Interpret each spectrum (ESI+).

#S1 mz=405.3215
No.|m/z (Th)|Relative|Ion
1|313.273|100|C19H37O3+ (C3H8O3 lost)
2|75.044|49|C3H7O2+
3|95.086|46|C7H11+
4|339.251|45|
5|239.237|31|C16H31O+
6|131.070|30|C6H11O3+
7|387.310|30|C22H43O5+ (H2O lost)
8|85.101|29|C6H13+
9|109.101|28|C8H13+
10|81.070|24|C6H9+
11|90.977|24|
12|314.277|24|
13|83.086|22|C6H11+
14|184.073|14|
15|97.101|13|C7H13+
16|123.117|12|
17|333.241|9|
18|388.314|9|
19|137.134|6|
20|87.045|6|C4H7O2+
21|111.118|5|
22|240.244|5|
Tentatively [3-(2,3-dihydroxypropoxy)-2-hydroxypropyl] hexadecanoate, CCCCCCCCCCCCCCCC(=O)OCC(O)COCC(O)CO or a related isomer (C22H44O6, [M+H]+). Estimated probability 0.51. Retention 414 s.
Chance of each structure for C22H44O6 [M+H]+: 0.29 [3-(2,3-dihydroxypropoxy)-2-hydroxypropyl] hexadecanoate, CCCCCCCCCCCCCCCC(=O)OCC(O)COCC(O)CO | 0.03 CCCCCCCCCCCCCCCC(=O)OC(CO)COCC(O)CO (in silico) | 0.68 not listed

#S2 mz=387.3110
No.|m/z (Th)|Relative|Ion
1|75.044|100|C3H7O2+
2|95.086|70|C7H11+
3|131.070|49|C6H11O3+
4|109.101|42|C8H13+
5|81.070|41|C6H9+
6|85.101|41|C6H13+
7|83.086|37|C6H11+
8|239.237|30|C16H31O+
9|123.117|23|
10|387.311|22|C22H43O5+ (precursor)
11|97.101|20|C7H13+
12|137.133|9|C10H17+
13|313.274|8|C19H37O3+ (C3H6O2 lost)
14|111.117|7|C8H15+
15|240.240|6|
16|96.090|6|
17|87.044|6|C4H7O2+
18|221.227|6|C16H29+
19|91.054|6|C7H7+
20|331.136|5|
21|125.134|5|
22|296.336|4|
Ion C22H43O5+, likely [M+H]+ of C22H42O5; structure open. Estimated probability 0.73. Retention 413 s.
Chance of each structure for C22H44O6 [M+H-H2O]+: 0.05 [3-(2,3-dihydroxypropoxy)-2-hydroxypropyl] hexadecanoate, CCCCCCCCCCCCCCCC(=O)OCC(O)COCC(O)CO | 0.95 not listed

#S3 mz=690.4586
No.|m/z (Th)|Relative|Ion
1|259.169|100|C17H23O2+
2|260.172|20|
3|203.107|11|C13H15O2+
Ion C39H64NO9+, likely [M+NH4]+ of C39H60O9; structure open. This ion alone may not settle the call. Estimated probability 0.88. Retention 415 s.

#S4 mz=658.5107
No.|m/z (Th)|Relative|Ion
1|89.060|100|C4H9O2+
2|133.086|70|C6H13O3+
3|177.112|21|C8H17O4+
4|459.280|19|C20H43O11+
5|87.044|7|C4H7O2+
6|134.089|5|
7|90.063|4|
8|460.284|4|
Ion C33H72NO11+, likely [M+NH4]+ of C33H68O11; structure open. Estimated probability 0.78. Retention 405 s.
Chance of each structure for C33H68O11 [M+NH4]+: 0.23 C13-Alcohol-10-ethoxylate, CCCCCCCCCCCCCOCCOCCOCCOCCOCCOCCOCCOCCOCCOCCO | 0.20 CCCCCCCCCCCC(C)OCCOCCOCCOCCOCCOCCOCCOCCOCCOCCO | 0.05 CC(C)CCCCCCCCCCOCCOCCOCCOCCOCCOCCOCCOCCOCCOCCO | 0.52 not listed

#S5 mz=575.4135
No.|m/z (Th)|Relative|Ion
1|575.413|100|C29H60NaO9+ (precursor)
2|119.086|48|C9H11+
3|120.089|12|
4|133.065|3|C9H9O+
5|95.016|2|
Ion C29H60NaO9+, likely [M+Na]+ of C29H60O9; structure open. Likely class: Organooxygen compounds. This ion alone may not settle the call. Estimated probability 0.89. Retention 409 s.

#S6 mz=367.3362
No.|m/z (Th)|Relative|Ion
1|348.243|100|
2|367.335|83|C27H43+ (precursor)
3|81.070|77|C6H9+
4|311.189|55|
5|95.086|53|C7H11+
6|159.117|46|C12H15+
7|145.101|44|C11H13+
8|230.135|43|
9|147.117|41|C11H15+
10|348.744|39|
11|133.101|39|C10H13+
12|112.028|37|
13|324.326|36|
14|109.101|35|C8H13+
15|83.086|34|C6H11+
16|119.086|34|C9H11+
17|121.101|29|
18|97.101|26|C7H13+
19|135.117|26|
20|107.086|24|C8H11+
21|123.117|23|
22|161.133|22|C12H17+
Ion formula probably C27H43+. Estimated probability 0.84. Retention 408 s.
Chance of each structure for C27H46O2 [M+H-2H2O]+: 0.15 cholest-5-ene-3beta,24-diol, CC(C)C(O)CCC(C)C1CCC2C3CC=C4CC(O)CCC4(C)C3CCC12C | 0.10 25-Hydroxycholesterol, CC(CCCC(C)(C)O)C1CCC2C3CC=C4CC(O)CCC4(C)C3CCC12C | 0.08 22R-hydroxycholesterol (LMST01010086), CC(C)CCC(O)C(C)C1CCC2C3CC=C4CC(O)CCC4(C)C3CCC12C | 0.06 4beta-hydroxy-cholesterol (LMST01010014), CC(C)CCCC(C)C1CCC2C3CC=C4C(O)C(O)CCC4(C)C3CCC12C | 0.61 not listed

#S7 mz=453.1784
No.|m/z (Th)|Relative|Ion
1|183.042|100|C5H12O5P+
2|83.049|69|C5H7O+
3|159.021|66|C6H8O3P+
4|215.083|65|C10H16O3P+
5|201.052|62|
6|82.989|47|H4O3P+
7|229.003|45|C5H11O6P2+
8|119.070|38|C5H11O3+
9|371.198|34|C19H32O5P+ (H3O3P lost)
10|101.060|31|C5H9O2+
11|453.173|31|
12|119.087|28|
13|389.209|26|
14|117.010|24|
15|135.021|20|C4H8O3P+
16|165.031|19|C5H10O4P+
17|311.189|18|
18|153.033|17|
19|101.072|13|
20|271.150|11|
21|447.345|10|
22|147.021|8|C5H8O3P+
Ion formula probably C19H35O8P2+. This ion alone may not settle the call. Estimated probability 0.59. Retention 410 s.

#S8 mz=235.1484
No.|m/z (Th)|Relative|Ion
1|235.148|100|C18H19+ (precursor)
2|220.125|72|C17H16+•
3|221.128|16|
4|121.101|10|
5|135.117|10|
6|219.211|9|
7|81.069|8|
8|95.084|7|
9|109.101|6|C8H13+
10|217.195|5|
11|83.085|5|
12|179.106|5|
13|123.117|4|
14|107.086|4|C8H11+
15|97.100|4|
16|149.133|3|
17|93.069|3|
18|137.133|3|
Ion formula probably C18H19+. Estimated probability 0.89. Retention 402 s.

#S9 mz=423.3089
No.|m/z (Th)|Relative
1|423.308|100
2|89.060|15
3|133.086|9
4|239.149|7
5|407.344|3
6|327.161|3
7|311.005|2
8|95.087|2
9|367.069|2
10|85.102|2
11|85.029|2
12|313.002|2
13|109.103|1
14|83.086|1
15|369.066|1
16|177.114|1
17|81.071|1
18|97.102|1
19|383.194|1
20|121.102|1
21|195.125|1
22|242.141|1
Small ions: 97.102 C7H13+, 89.060 C4H9O2+, 85.102 C6H13+, 85.029 C4H5O2+, 83.086 C6H11+, 81.071 C6H9+. Often a marker: 89.060 (polyethylene glycol unit); isomers are possible. Retention 404 s.

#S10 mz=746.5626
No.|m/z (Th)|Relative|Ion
1|89.060|100|C4H9O2+
2|133.086|73|C6H13O3+
3|177.112|21|C8H17O4+
4|184.073|17|C9H12O4+•
5|547.333|11|C24H51O13+
6|87.044|11|C4H7O2+
7|134.089|5|
8|131.070|4|C6H11O3+
Ion formula probably C37H80NO13+. Likely class: Organooxygen compounds. Estimated probability 0.66. Retention 402 s.
Chance of each structure for C37H76O13 [M+NH4]+: 0.16 CCCCCCCCCCCCCOCCOCCOCCOCCOCCOCCOCCOCCOCCOCCOCCOCCO | 0.06 CCCCCCCCCCCC(C)OCCOCCOCCOCCOCCOCCOCCOCCOCCOCCOCCOCCO (in silico) | 0.78 not listed

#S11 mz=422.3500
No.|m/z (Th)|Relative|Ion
1|313.273|100|C19H37O3+
2|387.311|82|C22H43O5+ (H2O + NH3 lost)
3|89.060|48|
4|75.044|33|C3H7O2+
5|133.086|31|
6|95.086|29|C7H11+
7|131.070|29|C6H11O3+
8|239.237|27|
9|314.276|25|
10|388.314|24|
11|85.101|19|C6H13+
12|109.101|17|C8H13+
13|239.149|17|C10H23O6+
14|83.086|16|C6H11+
15|81.070|16|C6H9+
16|97.101|10|C7H13+
17|123.117|8|
18|240.240|6|
19|137.132|5|C10H17+
20|87.044|4|C4H7O2+
21|90.063|4|
22|134.089|4|
Ion formula probably C22H48NO6+. This scan alone may not settle the call. Estimated probability 0.71. Retention 413 s.
Chance of each structure for C22H44O6 [M+NH4]+: 0.28 [3-(2,3-dihydroxypropoxy)-2-hydroxypropyl] hexadecanoate, CCCCCCCCCCCCCCCC(=O)OCC(O)COCC(O)CO | 0.03 CC(C)CCCCCCCCCCCCC(=O)OCC(O)COCC(O)CO | 0.03 [2-(2,3-dihydroxypropoxy)-3-hydroxypropyl] hexadecanoate, CCCCCCCCCCCCCCCC(=O)OCC(CO)OCC(O)CO | 0.66 not listed

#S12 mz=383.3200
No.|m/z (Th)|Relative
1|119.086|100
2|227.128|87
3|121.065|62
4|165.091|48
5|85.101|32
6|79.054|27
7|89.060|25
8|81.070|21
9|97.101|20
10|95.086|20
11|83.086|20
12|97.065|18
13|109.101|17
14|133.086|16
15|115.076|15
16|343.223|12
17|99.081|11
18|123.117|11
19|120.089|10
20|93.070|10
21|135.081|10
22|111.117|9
Small ions: 135.081 C9H11O+, 119.086 C9H11+, 115.076 C6H11O2+, 111.117 C8H15+, 109.101 C8H13+, 99.081 C6H11O+, 97.101 C7H13+, 97.065 C6H9O+, 95.086 C7H11+, 93.070 C7H9+, 89.060 C4H9O2+, 85.101 C6H13+, 83.086 C6H11+, 81.070 C6H9+, 79.054 C6H7+. Often a marker: 89.060 (polyethylene glycol unit); isomers are possible. Retention 407 s.

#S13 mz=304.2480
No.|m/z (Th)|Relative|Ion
1|111.117|100|C8H15+
2|199.169|16|C12H23O2+
3|112.120|11|
[M+NH4]+ of C16H30O4, probably 2,2,4-Trimethyl-1,3-pentadienol diisobutyrate, CC(C)C(=O)OCC(C)(C)C(OC(=O)C(C)C)C(C)C. Likely class: Carboxylic acids and derivatives. Estimated probability 0.84. Retention 404 s.
Chance of each structure for C16H30O4 [M+NH4]+: 0.84 2,2,4-Trimethyl-1,3-pentadienol diisobutyrate, CC(C)C(=O)OCC(C)(C)C(OC(=O)C(C)C)C(C)C | 0.04 (3-butanoyloxy-2,2,4-trimethylpentyl) butanoate, CCCC(=O)OCC(C)(C)C(OC(=O)CCC)C(C)C | 0.12 not listed

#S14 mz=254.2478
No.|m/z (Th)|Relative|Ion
1|173.133|100|
2|83.086|76|C6H11+
3|254.248|61|C16H32NO+ (precursor)
4|81.070|59|C6H9+
5|95.086|55|C7H11+
6|97.101|54|C7H13+
7|219.211|53|C16H27+ (H2O + NH3 lost)
8|135.117|52|
9|121.101|44|
10|149.133|39|
11|109.101|38|C8H13+
12|237.221|34|C16H29O+ (NH3 lost)
13|185.133|28|
14|107.086|27|C8H11+
15|123.117|26|
16|163.148|25|
17|97.065|23|C6H9O+
18|111.117|21|C8H15+
19|85.101|21|C6H13+
20|93.070|21|C7H9+
21|111.080|19|C7H11O+
22|188.001|18|
Ion formula probably C16H32NO+. Estimated probability 0.80. Retention 402 s.

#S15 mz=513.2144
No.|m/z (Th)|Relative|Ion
1|457.152|100|C19H32NaO7P2+ (C4H8 lost)
2|250.984|51|C5H10NaO6P2+
3|458.155|26|
4|187.013|9|C5H9NaO4P+
5|393.180|5|
Ion C23H40NaO7P2+, likely [M+Na]+ of C23H40O7P2; structure open. This ion alone may not settle the call. Estimated probability 0.74. Retention 405 s.

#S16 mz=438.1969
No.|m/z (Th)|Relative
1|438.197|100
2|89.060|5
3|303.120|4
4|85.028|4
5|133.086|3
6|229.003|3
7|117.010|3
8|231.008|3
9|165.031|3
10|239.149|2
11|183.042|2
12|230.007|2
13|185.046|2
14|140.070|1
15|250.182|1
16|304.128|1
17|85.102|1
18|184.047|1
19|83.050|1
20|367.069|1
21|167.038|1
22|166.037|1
Small ions: 133.086 C6H13O3+, 89.060 C4H9O2+, 85.102 C6H13+, 85.028 C4H5O2+, 83.050 C5H7O+. Often a marker: 133.086 (polyethylene glycol unit), 89.060 (polyethylene glycol unit); isomers are possible. Retention 409 s.

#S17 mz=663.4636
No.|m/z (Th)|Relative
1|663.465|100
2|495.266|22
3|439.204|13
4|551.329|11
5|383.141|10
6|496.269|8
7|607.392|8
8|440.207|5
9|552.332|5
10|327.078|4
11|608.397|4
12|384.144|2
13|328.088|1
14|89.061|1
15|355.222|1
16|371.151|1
Composition C33H68NaO11+; not identified further. This ion alone may not settle the call. Retention 406 s.

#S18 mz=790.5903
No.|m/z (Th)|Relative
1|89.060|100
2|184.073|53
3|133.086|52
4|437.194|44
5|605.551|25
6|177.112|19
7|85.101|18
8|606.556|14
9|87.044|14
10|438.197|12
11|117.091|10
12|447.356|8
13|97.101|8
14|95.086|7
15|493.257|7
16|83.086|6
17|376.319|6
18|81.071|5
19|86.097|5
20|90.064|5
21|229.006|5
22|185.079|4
Small ions: 117.091 C6H13O2+, 97.101 C7H13+, 95.086 C7H11+, 89.060 C4H9O2+, 87.044 C4H7O2+, 86.097 C5H12N+, 85.101 C6H13+, 83.086 C6H11+, 81.071 C6H9+. Often a marker: 89.060 (polyethylene glycol unit); isomers are possible. Retention 407 s.

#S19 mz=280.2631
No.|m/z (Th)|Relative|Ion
1|95.086|100|C7H11+
2|81.070|83|C6H9+
3|263.237|72|C18H31O+ (NH3 lost)
4|109.101|69|C8H13+
5|245.226|62|C18H29+ (H2O + NH3 lost)
6|83.086|52|C6H11+
7|280.263|47|C18H34NO+ (precursor)
8|97.101|43|C7H13+
9|123.117|37|
10|149.023|34|
11|107.086|29|C8H11+
12|121.101|27|
13|133.101|25|C10H13+
14|147.117|22|C11H15+
15|135.117|21|
16|161.133|20|
17|149.133|20|C11H17+
18|93.070|18|C7H9+
19|150.027|18|
20|137.133|18|C10H17+
21|119.086|18|C9H11+
22|151.148|16|C11H19+
Probably FA 18:2 amide, C18H33NO, as [M+H]+. Estimated probability 0.78. Retention 410 s.

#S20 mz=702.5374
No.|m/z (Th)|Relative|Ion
1|89.060|100|C4H9O2+
2|133.086|72|C6H13O3+
3|177.112|23|C8H17O4+
4|503.306|14|C22H47O12+
5|87.044|9|C4H7O2+
6|376.319|5|
7|221.138|5|C10H21O5+
8|134.089|4|
9|504.310|4|
10|90.063|4|
Ion formula probably C35H76NO12+. Estimated probability 0.58. Retention 404 s.
Chance of each structure for C35H72O12 [M+NH4]+: 0.41 CCCCCCCCCCCCCOCCOCCOCCOCCOCCOCCOCCOCCOCCOCCOCCO | 0.59 not listed

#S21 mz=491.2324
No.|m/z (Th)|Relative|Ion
1|229.003|100|C5H11O6P2+
2|183.042|60|
3|165.031|49|C5H10O4P+
4|117.010|38|
5|435.170|19|C19H33O7P2+ (C4H8 lost)
6|147.021|15|C5H8O3P+
7|83.049|14|C5H7O+
8|82.989|10|H4O3P+
9|379.107|9|C15H25O7P2+
10|230.006|6|
11|135.021|5|C4H8O3P+
12|436.173|5|
13|159.021|5|C6H8O3P+
14|215.084|4|C10H16O3P+
15|447.346|4|
Ion C23H41O7P2+, likely [M+H]+ of C23H40O7P2; structure open. Likely class: Benzene and substituted derivatives. Estimated probability 0.80. Retention 407 s.

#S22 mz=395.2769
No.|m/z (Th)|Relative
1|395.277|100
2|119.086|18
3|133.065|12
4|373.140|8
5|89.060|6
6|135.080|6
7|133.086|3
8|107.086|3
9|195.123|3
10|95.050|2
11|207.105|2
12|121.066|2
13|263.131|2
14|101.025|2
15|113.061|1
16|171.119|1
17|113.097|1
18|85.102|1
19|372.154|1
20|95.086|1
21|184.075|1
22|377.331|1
Small ions: 119.086 C9H11+, 107.086 C8H11+, 95.086 C7H11+, 95.050 C6H7O+, 89.060 C4H9O2+, 85.102 C6H13+. Often a marker: 89.060 (polyethylene glycol unit); isomers are possible. Retention 406 s.

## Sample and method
Listed for the study as a whole: Homo sapiens, Propionibacterium acnes
Acquired on: Q Exactive
Preparation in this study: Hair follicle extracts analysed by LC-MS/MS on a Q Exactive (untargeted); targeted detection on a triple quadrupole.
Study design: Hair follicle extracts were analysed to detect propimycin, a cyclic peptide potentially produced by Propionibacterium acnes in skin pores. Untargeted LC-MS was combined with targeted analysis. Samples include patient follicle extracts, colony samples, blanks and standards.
Material: hair follicle extract
Study: hair follicles propimycin detection
Accession: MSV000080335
